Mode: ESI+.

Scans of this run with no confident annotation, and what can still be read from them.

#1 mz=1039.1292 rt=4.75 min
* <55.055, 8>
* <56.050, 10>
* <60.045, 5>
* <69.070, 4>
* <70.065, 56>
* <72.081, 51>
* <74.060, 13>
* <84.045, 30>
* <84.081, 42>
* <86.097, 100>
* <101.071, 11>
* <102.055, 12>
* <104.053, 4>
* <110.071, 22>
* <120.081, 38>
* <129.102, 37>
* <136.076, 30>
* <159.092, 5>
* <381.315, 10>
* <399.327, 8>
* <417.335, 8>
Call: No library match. No confident formula. Fragments with one fitting formula: 159.092 C10H11N2+, 136.076 C8H10NO+, 129.102 C6H13N2O+, 120.081 C8H10N+, 110.071 C5H8N3+, 102.055 C4H8NO2+, 101.071 C4H9N2O+, 86.097 C5H12N+, 84.081 C5H10N+, 84.045 C4H6NO+, 74.060 C3H8NO+, 72.081 C4H10N+, 70.065 C4H8N+, 56.050 C3H6N+, 55.055 C4H7+. Possible markers: 136.076 (tyrosine immonium), 120.081 (phenylalanine immonium), 110.071 (histidine immonium).

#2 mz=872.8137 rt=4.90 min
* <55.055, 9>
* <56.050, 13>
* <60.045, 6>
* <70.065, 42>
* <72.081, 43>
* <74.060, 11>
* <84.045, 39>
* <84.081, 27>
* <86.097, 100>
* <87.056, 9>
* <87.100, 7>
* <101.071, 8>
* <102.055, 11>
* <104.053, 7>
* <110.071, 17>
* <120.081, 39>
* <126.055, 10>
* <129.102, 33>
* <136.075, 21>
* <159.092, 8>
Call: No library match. No confident formula. Fragments with one fitting formula: 159.092 C10H11N2+, 129.102 C6H13N2O+, 126.055 C6H8NO2+, 120.081 C8H10N+, 110.071 C5H8N3+, 102.055 C4H8NO2+, 101.071 C4H9N2O+, 87.056 C3H7N2O+, 86.097 C5H12N+, 84.081 C5H10N+, 84.045 C4H6NO+, 74.060 C3H8NO+, 72.081 C4H10N+, 70.065 C4H8N+, 60.045 C2H6NO+, 56.050 C3H6N+, 55.055 C4H7+. Possible markers: 120.081 (phenylalanine immonium), 110.071 (histidine immonium), 86.097 (leucine or isoleucine immonium).

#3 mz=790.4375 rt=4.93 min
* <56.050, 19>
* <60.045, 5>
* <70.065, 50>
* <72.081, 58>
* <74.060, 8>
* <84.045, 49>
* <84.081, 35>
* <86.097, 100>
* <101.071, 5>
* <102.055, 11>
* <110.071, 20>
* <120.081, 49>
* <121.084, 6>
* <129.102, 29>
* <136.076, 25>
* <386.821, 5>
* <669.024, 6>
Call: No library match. No confident formula. Fragments with one fitting formula: 136.076 C8H10NO+, 120.081 C8H10N+, 110.071 C5H8N3+, 102.055 C4H8NO2+, 101.071 C4H9N2O+, 86.097 C5H12N+, 84.081 C5H10N+, 84.045 C4H6NO+, 74.060 C3H8NO+, 72.081 C4H10N+, 70.065 C4H8N+, 56.050 C3H6N+. Possible markers: 136.076 (tyrosine immonium), 120.081 (phenylalanine immonium), 110.071 (histidine immonium).

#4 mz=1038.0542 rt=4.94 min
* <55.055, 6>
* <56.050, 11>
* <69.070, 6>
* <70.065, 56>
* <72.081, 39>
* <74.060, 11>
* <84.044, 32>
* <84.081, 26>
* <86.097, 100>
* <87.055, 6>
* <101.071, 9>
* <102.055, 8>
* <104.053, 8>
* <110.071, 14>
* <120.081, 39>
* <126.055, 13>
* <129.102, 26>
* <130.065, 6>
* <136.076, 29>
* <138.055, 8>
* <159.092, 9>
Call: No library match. No confident formula. Fragments with one fitting formula: 159.092 C10H11N2+, 136.076 C8H10NO+, 130.065 C9H8N+, 129.102 C6H13N2O+, 126.055 C6H8NO2+, 120.081 C8H10N+, 110.071 C5H8N3+, 102.055 C4H8NO2+, 101.071 C4H9N2O+, 87.055 C3H7N2O+, 86.097 C5H12N+, 84.081 C5H10N+, 84.044 C4H6NO+, 74.060 C3H8NO+, 72.081 C4H10N+, 70.065 C4H8N+, 69.070 C5H9+, 56.050 C3H6N+, 55.055 C4H7+. Possible markers: 136.076 (tyrosine immonium), 120.081 (phenylalanine immonium), 86.097 (leucine or isoleucine immonium).

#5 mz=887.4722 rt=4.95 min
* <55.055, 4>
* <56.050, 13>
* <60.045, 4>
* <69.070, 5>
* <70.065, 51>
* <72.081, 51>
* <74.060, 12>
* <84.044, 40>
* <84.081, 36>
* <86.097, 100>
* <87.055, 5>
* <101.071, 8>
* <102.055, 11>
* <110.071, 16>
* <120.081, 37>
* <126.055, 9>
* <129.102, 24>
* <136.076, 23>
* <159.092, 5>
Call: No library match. No confident formula. Fragments with one fitting formula: 136.076 C8H10NO+, 129.102 C6H13N2O+, 120.081 C8H10N+, 110.071 C5H8N3+, 102.055 C4H8NO2+, 101.071 C4H9N2O+, 86.097 C5H12N+, 84.081 C5H10N+, 84.044 C4H6NO+, 74.060 C3H8NO+, 72.081 C4H10N+, 70.065 C4H8N+, 56.050 C3H6N+. Possible markers: 136.076 (tyrosine immonium), 120.081 (phenylalanine immonium), 110.071 (histidine immonium).

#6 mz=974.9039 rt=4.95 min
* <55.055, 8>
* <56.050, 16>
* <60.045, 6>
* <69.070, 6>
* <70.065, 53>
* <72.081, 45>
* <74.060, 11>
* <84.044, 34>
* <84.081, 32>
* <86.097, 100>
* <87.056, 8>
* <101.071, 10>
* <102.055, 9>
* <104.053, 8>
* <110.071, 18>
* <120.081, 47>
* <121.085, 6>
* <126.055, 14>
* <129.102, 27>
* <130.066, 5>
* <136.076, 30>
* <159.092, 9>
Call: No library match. No confident formula. Fragments with one fitting formula: 159.092 C10H11N2+, 136.076 C8H10NO+, 130.066 C9H8N+, 129.102 C6H13N2O+, 126.055 C6H8NO2+, 120.081 C8H10N+, 110.071 C5H8N3+, 102.055 C4H8NO2+, 101.071 C4H9N2O+, 87.056 C3H7N2O+, 86.097 C5H12N+, 84.081 C5H10N+, 84.044 C4H6NO+, 74.060 C3H8NO+, 72.081 C4H10N+, 70.065 C4H8N+, 69.070 C5H9+, 60.045 C2H6NO+, 56.050 C3H6N+, 55.055 C4H7+. Possible markers: 136.076 (tyrosine immonium), 120.081 (phenylalanine immonium), 110.071 (histidine immonium).

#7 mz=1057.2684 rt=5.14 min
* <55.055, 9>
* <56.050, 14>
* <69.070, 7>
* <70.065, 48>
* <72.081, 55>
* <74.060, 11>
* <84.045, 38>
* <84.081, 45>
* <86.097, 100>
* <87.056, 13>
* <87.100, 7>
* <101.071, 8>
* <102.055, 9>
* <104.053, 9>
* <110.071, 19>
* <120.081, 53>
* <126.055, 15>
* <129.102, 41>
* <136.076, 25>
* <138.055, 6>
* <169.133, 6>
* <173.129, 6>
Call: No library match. No confident formula. Fragments with one fitting formula: 173.129 C8H17N2O2+, 136.076 C8H10NO+, 129.102 C6H13N2O+, 126.055 C6H8NO2+, 120.081 C8H10N+, 110.071 C5H8N3+, 102.055 C4H8NO2+, 101.071 C4H9N2O+, 87.056 C3H7N2O+, 86.097 C5H12N+, 84.081 C5H10N+, 84.045 C4H6NO+, 74.060 C3H8NO+, 72.081 C4H10N+, 70.065 C4H8N+, 69.070 C5H9+, 56.050 C3H6N+, 55.055 C4H7+. Possible markers: 136.076 (tyrosine immonium), 120.081 (phenylalanine immonium), 110.071 (histidine immonium).

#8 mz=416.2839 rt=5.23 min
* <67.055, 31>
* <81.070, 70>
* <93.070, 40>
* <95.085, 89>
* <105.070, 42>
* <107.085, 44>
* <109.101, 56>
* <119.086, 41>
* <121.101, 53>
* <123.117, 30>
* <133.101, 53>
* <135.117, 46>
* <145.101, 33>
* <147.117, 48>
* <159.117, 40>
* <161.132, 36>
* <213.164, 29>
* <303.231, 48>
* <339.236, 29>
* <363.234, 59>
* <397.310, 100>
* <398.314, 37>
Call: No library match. No confident formula. Fragments with one fitting formula: 161.132 C12H17+, 159.117 C12H15+, 147.117 C11H15+, 145.101 C11H13+, 135.117 C10H15+, 133.101 C10H13+, 123.117 C9H15+, 121.101 C9H13+, 119.086 C9H11+, 109.101 C8H13+, 107.085 C8H11+, 105.070 C8H9+, 95.085 C7H11+, 93.070 C7H9+, 81.070 C6H9+, 67.055 C5H7+.

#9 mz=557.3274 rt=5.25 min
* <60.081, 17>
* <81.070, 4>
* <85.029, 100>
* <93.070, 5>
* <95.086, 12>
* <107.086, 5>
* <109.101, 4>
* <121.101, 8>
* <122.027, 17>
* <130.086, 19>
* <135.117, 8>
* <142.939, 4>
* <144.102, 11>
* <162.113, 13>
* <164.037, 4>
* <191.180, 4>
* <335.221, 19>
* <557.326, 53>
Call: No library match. No confident formula. Fragments with one fitting formula: 162.113 C7H16NO3+, 144.102 C7H14NO2+, 135.117 C10H15+, 130.086 C6H12NO2+, 121.101 C9H13+, 95.086 C7H11+, 85.029 C4H5O2+, 60.081 C3H10N+. Possible markers: 85.029 (the acylcarnitine marker).

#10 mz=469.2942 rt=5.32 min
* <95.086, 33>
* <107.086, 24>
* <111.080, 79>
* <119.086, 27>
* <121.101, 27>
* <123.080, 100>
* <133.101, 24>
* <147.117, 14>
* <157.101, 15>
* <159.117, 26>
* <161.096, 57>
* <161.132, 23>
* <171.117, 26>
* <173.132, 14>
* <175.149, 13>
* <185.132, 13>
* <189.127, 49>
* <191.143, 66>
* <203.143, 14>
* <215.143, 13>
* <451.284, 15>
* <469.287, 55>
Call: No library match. Formula candidates: C29H41O5+ (score 0.76, explains 100%); C22H46O8P+ (score 0.17, explains 100%). Under C29H41O5+: fragments: 451.284 C29H39O4+, 215.143 C15H19O+, 203.143 C14H19O+, 191.143 C13H19O+, 189.127 C13H17O+, 185.132 C14H17+, 175.149 C13H19+, 173.132 C13H17+, 171.117 C13H15+, 161.132 C12H17+, 161.096 C11H13O+, 159.117 C12H15+, 157.101 C12H13+, 147.117 C11H15+, 133.101 C10H13+, 123.080 C8H11O+, 121.101 C9H13+, 119.086 C9H11+, 111.080 C7H11O+, 107.086 C8H11+, 95.086 C7H11+. Precursor loses H2O to 451.284.

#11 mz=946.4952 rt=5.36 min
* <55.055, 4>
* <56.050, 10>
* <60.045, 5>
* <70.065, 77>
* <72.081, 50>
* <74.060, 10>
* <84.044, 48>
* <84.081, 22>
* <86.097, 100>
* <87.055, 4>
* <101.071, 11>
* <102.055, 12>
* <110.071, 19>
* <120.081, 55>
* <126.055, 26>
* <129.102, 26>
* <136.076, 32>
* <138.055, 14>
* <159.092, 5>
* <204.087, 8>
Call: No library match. No confident formula. Fragments with one fitting formula: 136.076 C8H10NO+, 129.102 C6H13N2O+, 126.055 C6H8NO2+, 120.081 C8H10N+, 110.071 C5H8N3+, 102.055 C4H8NO2+, 101.071 C4H9N2O+, 86.097 C5H12N+, 84.081 C5H10N+, 84.044 C4H6NO+, 74.060 C3H8NO+, 72.081 C4H10N+, 70.065 C4H8N+, 56.050 C3H6N+. Possible markers: 136.076 (tyrosine immonium), 120.081 (phenylalanine immonium), 110.071 (histidine immonium).

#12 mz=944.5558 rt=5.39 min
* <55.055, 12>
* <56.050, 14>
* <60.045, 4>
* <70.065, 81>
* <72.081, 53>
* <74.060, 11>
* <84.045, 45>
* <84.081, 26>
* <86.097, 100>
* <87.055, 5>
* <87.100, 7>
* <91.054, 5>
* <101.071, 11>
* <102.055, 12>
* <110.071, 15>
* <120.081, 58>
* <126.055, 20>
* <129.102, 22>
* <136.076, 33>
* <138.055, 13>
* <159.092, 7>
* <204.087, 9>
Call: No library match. No confident formula. Fragments with one fitting formula: 159.092 C10H11N2+, 138.055 C7H8NO2+, 136.076 C8H10NO+, 129.102 C6H13N2O+, 120.081 C8H10N+, 110.071 C5H8N3+, 102.055 C4H8NO2+, 101.071 C4H9N2O+, 86.097 C5H12N+, 84.081 C5H10N+, 84.045 C4H6NO+, 74.060 C3H8NO+, 72.081 C4H10N+, 70.065 C4H8N+, 56.050 C3H6N+, 55.055 C4H7+. Possible markers: 136.076 (tyrosine immonium), 120.081 (phenylalanine immonium), 86.097 (leucine or isoleucine immonium).

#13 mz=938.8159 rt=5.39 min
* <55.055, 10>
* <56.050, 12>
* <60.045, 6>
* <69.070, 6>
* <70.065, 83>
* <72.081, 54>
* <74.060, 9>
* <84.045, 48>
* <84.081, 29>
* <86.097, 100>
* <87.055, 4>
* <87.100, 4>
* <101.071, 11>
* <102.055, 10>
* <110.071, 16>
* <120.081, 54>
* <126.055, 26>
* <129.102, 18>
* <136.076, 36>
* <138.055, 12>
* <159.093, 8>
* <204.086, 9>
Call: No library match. No confident formula. Fragments with one fitting formula: 138.055 C7H8NO2+, 136.076 C8H10NO+, 129.102 C6H13N2O+, 120.081 C8H10N+, 110.071 C5H8N3+, 102.055 C4H8NO2+, 101.071 C4H9N2O+, 86.097 C5H12N+, 84.081 C5H10N+, 84.045 C4H6NO+, 74.060 C3H8NO+, 72.081 C4H10N+, 70.065 C4H8N+, 69.070 C5H9+, 60.045 C2H6NO+, 56.050 C3H6N+, 55.055 C4H7+. Possible markers: 136.076 (tyrosine immonium), 120.081 (phenylalanine immonium), 110.071 (histidine immonium).

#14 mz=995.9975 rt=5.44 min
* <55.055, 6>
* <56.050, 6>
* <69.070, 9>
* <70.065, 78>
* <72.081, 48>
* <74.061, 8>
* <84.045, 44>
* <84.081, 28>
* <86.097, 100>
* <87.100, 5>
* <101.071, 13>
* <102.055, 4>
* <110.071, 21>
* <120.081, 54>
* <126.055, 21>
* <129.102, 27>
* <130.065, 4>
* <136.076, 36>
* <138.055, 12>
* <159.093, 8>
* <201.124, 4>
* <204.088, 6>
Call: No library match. No confident formula. Fragments with one fitting formula: 136.076 C8H10NO+, 129.102 C6H13N2O+, 120.081 C8H10N+, 110.071 C5H8N3+, 101.071 C4H9N2O+, 86.097 C5H12N+, 84.081 C5H10N+, 84.045 C4H6NO+, 74.061 C3H8NO+, 72.081 C4H10N+, 70.065 C4H8N+, 69.070 C5H9+, 56.050 C3H6N+, 55.055 C4H7+. Possible markers: 136.076 (tyrosine immonium), 120.081 (phenylalanine immonium), 110.071 (histidine immonium).

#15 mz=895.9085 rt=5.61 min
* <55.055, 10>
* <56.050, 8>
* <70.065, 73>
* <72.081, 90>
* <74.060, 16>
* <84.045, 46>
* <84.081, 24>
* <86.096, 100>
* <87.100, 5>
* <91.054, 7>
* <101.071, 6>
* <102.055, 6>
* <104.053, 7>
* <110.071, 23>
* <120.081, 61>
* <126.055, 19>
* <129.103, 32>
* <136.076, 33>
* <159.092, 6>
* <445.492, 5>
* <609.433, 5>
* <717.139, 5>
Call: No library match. No confident formula. Fragments with one fitting formula: 159.092 C10H11N2+, 136.076 C8H10NO+, 129.103 C6H13N2O+, 126.055 C6H8NO2+, 120.081 C8H10N+, 110.071 C5H8N3+, 102.055 C4H8NO2+, 101.071 C4H9N2O+, 91.054 C7H7+, 86.096 C5H12N+, 84.081 C5H10N+, 84.045 C4H6NO+, 74.060 C3H8NO+, 72.081 C4H10N+, 70.065 C4H8N+, 56.050 C3H6N+, 55.055 C4H7+. Possible markers: 136.076 (tyrosine immonium), 120.081 (phenylalanine immonium), 110.071 (histidine immonium).

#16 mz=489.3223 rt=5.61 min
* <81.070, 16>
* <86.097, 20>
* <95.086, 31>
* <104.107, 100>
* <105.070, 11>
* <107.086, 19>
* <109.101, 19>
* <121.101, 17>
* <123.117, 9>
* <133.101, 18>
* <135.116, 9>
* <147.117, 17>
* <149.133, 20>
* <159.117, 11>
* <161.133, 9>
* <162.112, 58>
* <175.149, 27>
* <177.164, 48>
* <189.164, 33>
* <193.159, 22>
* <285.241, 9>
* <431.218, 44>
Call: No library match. No confident formula. Fragments with one fitting formula: 161.133 C12H17+, 159.117 C12H15+, 149.133 C11H17+, 147.117 C11H15+, 135.116 C10H15+, 133.101 C10H13+, 123.117 C9H15+, 121.101 C9H13+, 109.101 C8H13+, 107.086 C8H11+, 105.070 C8H9+, 104.107 C5H14NO+, 95.086 C7H11+, 86.097 C5H12N+, 81.070 C6H9+. Possible markers: 104.107 (choline), 86.097 (leucine or isoleucine immonium).

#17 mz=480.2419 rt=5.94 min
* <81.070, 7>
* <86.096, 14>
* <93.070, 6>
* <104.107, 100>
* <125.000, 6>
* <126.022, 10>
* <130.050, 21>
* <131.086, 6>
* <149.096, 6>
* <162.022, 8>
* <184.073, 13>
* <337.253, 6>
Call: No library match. Formula candidates: C25H38NO6S+ (score 0.78, explains 93%). Under C25H38NO6S+: assigned ions: 337.253 C24H33O+, 162.022 C5H8NO3S+, 149.096 C10H13O+, 131.086 C10H11+, 130.050 C5H8NO3+, 126.022 C2H8NO3S+, 104.107 C5H14NO+, 93.070 C7H9+, 86.096 C5H12N+, 81.070 C6H9+.

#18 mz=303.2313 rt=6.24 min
* <58.066, 10>
* <60.045, 33>
* <67.055, 18> = C5H7+
* <81.070, 20> = C6H9+
* <91.054, 66> = C7H7+
* <93.070, 9> = C7H9+
* <95.086, 25> = C7H11+
* <105.070, 17> = C8H9+
* <107.085, 10> = C8H11+
* <121.101, 10> = C9H13+
* <124.076, 18>
* <131.086, 22> = C10H11+
* <147.117, 10> = C11H15+
* <171.119, 21>
* <175.112, 9> = C12H15O+
* <180.102, 100>
* <187.112, 12> = C13H15O+
* <212.238, 38>
* <257.189, 10> = C18H25O+ (loss of C2H6O)
* <284.294, 10>
* <285.220, 23> = C20H29O+ (loss of H2O)
* <303.231, 83> = C20H31O2+ precursor
Call: The ion is C20H31O2+. Confidence 1.00.

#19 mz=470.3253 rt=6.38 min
* <67.055, 8> = C5H7+
* <81.070, 5> = C6H9+
* <85.029, 100> = C4H5O2+
* <91.054, 8> = C7H7+
* <91.876, 4>
* <93.070, 7> = C7H9+
* <95.086, 7> = C7H11+
* <109.100, 4> = C8H13+
* <119.086, 6> = C9H11+
* <207.075, 4>
* <309.174, 4>
* <406.030, 6>
* <470.328, 28> = C29H44NO4+ precursor
Call: Probably CAR 22:6;O, C29H45NO5, as [M+H-H2O]+. Confidence 0.72.

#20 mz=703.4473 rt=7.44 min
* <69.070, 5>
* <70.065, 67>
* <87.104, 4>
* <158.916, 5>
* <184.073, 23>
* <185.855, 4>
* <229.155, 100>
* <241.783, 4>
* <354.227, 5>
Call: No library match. Formula candidates: C46H59N2O4+ (score 0.09, explains 76%). Fragments with one fitting formula: 70.065 C4H8N+. Possible markers: 70.065 (proline immonium).

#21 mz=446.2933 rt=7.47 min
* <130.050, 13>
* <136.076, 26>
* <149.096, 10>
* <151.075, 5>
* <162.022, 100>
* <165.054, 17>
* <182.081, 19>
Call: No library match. Formula candidates: C23H44NO5S+ (score 0.87, explains 81%). The first would be C23H43NO5S as [M+H]+. Under C23H44NO5S+: peaks explained: 182.081 C9H12NO3+, 165.054 C9H9O3+, 162.022 C5H8NO3S+, 151.075 C9H11O2+, 149.096 C10H13O+, 136.076 C8H10NO+, 130.050 C5H8NO3+.

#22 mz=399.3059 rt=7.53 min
* <50.044, 2>
* <57.070, 4> = C4H9+
* <61.031, 4>
* <71.086, 12> = C5H11+
* <71.974, 3>
* <77.908, 3>
* <83.085, 4> = C6H11+
* <95.086, 4> = C7H11+
* <101.096, 3> = C6H13O+
* <111.044, 4> = C6H7O2+
* <147.065, 4> = C6H11O4+
* <311.293, 13>
* <339.869, 3>
* <364.163, 3>
* <399.308, 100> = C21H44NaO5+ precursor
Call: Best ion formula, uncertain: C21H44NaO5+. This ion alone may not settle the call. Confidence 0.64.
